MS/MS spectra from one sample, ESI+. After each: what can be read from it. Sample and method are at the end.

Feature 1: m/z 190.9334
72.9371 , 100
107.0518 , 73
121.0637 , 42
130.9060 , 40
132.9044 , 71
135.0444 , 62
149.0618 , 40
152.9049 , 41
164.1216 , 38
Reads as inorganic or metal-containing ion. A better scan would help confirm this. Retention 183 s. Collision energy 15.

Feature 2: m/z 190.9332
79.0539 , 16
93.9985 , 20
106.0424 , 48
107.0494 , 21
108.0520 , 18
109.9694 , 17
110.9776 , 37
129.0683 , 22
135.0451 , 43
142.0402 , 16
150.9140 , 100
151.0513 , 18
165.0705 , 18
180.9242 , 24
Losses from the precursor: SO3 to 110.9776. No confident formula. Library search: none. Retention 194 s. Collision energy 15.

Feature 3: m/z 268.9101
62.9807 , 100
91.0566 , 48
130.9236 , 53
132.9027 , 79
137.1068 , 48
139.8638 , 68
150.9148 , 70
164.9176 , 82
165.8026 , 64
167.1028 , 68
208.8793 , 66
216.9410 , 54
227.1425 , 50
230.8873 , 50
No confident formula. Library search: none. Retention 196 s. Collision energy 15.

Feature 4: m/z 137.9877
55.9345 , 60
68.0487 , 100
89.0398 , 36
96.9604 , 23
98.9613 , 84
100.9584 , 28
Reads as inorganic or metal-containing ion. Retention 203 s. Collision energy 15.

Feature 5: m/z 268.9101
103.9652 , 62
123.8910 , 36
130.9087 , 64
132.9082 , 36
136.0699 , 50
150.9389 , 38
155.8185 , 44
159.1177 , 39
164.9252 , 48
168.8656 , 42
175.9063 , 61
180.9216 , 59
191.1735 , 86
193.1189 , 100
No confident formula. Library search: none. Retention 203 s. Collision energy 15.

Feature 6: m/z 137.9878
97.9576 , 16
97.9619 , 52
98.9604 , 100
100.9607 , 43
Reads as inorganic or metal-containing ion. A better scan would help confirm this. Retention 211 s. Collision energy 15.

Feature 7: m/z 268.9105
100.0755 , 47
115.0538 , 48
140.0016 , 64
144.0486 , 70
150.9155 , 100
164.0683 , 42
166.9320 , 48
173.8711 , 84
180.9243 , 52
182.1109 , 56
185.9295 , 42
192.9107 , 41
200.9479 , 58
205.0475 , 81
No confident formula. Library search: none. Retention 212 s. Collision energy 15.

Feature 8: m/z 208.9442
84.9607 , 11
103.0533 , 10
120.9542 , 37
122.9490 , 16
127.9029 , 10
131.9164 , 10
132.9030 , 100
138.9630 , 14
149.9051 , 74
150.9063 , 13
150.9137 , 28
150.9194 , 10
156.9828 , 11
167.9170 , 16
Reads as inorganic or metal-containing ion. Retention 220 s. Collision energy 15.

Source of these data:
MS platform: Waters SYNAPT G2-S
